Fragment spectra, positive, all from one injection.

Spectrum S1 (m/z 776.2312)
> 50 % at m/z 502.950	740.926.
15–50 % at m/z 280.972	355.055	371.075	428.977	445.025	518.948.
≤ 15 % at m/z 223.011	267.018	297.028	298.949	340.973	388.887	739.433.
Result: Likely siloxane background ion. A better scan would help confirm this. Observed at 13.7 min.

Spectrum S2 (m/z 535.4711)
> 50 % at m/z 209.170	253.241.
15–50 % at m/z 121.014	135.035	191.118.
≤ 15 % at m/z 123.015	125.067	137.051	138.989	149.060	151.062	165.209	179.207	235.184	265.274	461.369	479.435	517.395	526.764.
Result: Ion formula probably C34H63O4+. A better scan would help confirm this. Some main peaks are unassigned, so the spectrum may be mixed. Observed at 13.7 min.

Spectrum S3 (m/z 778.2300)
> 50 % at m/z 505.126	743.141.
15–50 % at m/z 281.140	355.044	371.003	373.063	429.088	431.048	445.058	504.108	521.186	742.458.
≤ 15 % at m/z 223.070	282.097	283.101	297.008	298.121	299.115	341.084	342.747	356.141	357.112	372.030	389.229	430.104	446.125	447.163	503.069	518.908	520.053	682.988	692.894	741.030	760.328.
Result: Likely siloxane background ion. A better scan would help confirm this. Observed at 13.7 min.

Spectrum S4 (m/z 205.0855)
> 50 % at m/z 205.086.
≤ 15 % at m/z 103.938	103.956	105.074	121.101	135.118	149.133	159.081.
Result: Ion formula probably C12H13O3+. Observed at 13.8 min.

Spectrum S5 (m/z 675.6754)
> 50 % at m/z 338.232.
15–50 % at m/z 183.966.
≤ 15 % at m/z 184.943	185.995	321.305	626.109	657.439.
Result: Ion formula C44H87N2O2+; adduct and structure open. A better scan would help confirm this. Observed at 13.8 min.

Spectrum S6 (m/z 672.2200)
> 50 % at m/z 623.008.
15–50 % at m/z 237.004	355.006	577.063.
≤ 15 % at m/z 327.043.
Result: Likely siloxane background ion. A better scan would help confirm this. Observed at 13.9 min.

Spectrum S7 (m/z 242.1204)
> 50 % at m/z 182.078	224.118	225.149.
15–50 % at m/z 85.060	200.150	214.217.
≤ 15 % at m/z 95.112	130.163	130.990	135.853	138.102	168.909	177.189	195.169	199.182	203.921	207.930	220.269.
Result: Ion formula probably C12H20NO2S+. A better scan would help confirm this. Some main peaks are unassigned, so the spectrum may be mixed. Observed at 13.9 min.

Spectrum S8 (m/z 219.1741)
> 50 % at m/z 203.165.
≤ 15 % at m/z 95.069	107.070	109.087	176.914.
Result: Ion formula probably C15H23O+. A better scan would help confirm this. Some main peaks are unassigned, so the spectrum may be mixed. Observed at 14.1 min.

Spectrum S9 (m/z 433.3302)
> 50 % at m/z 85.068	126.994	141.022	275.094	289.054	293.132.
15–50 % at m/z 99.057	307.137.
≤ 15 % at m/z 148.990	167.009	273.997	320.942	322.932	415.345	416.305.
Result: Ion formula probably C27H45O4+. A better scan would help confirm this. Some main peaks are unassigned, so the spectrum may be mixed. Observed at 14.1 min.

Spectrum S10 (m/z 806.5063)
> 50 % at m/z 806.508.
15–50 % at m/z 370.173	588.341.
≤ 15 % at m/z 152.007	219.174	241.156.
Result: Tentatively CC(C)Cc1cc(Cn2c(=O)n(Cc3cc(CC(C)C)c(O)c(C(C)(C)C)c3)c(=O)n(Cc3cc(CC(C)C)c(O)c(C(C)(C)C)c3)c2=O)cc(C(C)(C)C)c1O or a related isomer (C48H69N3O6, [M+Na]+). Class: Benzene and substituted derivatives. Observed at 14.2 min.
Annotated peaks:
  m/z 806.508 C48H69N3NaO6+ (precursor)
  m/z 370.173 C18H25N3NaO4+
  m/z 241.156 C15H22NaO+
  m/z 219.174 C15H23O+
  m/z 152.007 C3H3N3NaO3+
Ranked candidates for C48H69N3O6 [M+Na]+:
  0.30 Irganox 3114, CC(C)(C)c1cc(Cn2c(=O)n(Cc3cc(C(C)(C)C)c(O)c(C(C)(C)C)c3)c(=O)n(Cc3cc(C(C)(C)C)c(O)c(C(C)(C)C)c3)c2=O)cc(C(C)(C)C)c1O
  0.03 CC(C)Cc1cc(Cn2c(=O)n(Cc3cc(CC(C)C)c(O)c(C(C)(C)C)c3)c(=O)n(Cc3cc(CC(C)C)c(O)c(C(C)(C)C)c3)c2=O)cc(C(C)(C)C)c1O
  0.67 other

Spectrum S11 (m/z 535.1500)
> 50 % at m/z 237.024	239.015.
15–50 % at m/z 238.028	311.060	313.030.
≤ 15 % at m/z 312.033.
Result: Ranked ion formulas (unconfirmed): C26H28N2NaO7S+, score 0.12. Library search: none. Observed at 14.3 min.

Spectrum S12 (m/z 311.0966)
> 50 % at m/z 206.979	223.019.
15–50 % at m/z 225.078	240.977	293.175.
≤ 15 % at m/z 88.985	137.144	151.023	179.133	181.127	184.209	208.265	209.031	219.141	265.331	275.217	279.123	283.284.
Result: Likely siloxane background ion. A better scan would help confirm this. Observed at 14.3 min.

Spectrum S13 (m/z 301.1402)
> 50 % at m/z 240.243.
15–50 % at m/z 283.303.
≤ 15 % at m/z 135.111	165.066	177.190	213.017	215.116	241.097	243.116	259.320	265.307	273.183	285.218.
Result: Ion formula probably C16H22NaO4+. A better scan would help confirm this. Some main peaks are unassigned, so the spectrum may be mixed. Observed at 14.4 min.

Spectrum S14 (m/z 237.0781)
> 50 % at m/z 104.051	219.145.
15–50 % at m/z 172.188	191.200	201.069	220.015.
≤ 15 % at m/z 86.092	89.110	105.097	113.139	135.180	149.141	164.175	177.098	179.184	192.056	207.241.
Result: Ion formula probably C12H14ClN2O+. A better scan would help confirm this. Some main peaks are unassigned, so the spectrum may be mixed. Observed at 14.4 min.

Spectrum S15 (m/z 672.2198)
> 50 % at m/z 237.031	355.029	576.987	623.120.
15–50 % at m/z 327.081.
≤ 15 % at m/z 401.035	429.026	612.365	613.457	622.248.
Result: Likely siloxane background ion. A better scan would help confirm this. Observed at 14.4 min.

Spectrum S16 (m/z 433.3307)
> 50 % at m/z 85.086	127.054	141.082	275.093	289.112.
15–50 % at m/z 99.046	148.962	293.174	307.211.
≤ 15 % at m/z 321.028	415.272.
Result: Ion formula probably C27H45O4+. Some main peaks are unassigned, so the spectrum may be mixed. Observed at 14.5 min.

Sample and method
Instrument: LTQ Velos ETD
Study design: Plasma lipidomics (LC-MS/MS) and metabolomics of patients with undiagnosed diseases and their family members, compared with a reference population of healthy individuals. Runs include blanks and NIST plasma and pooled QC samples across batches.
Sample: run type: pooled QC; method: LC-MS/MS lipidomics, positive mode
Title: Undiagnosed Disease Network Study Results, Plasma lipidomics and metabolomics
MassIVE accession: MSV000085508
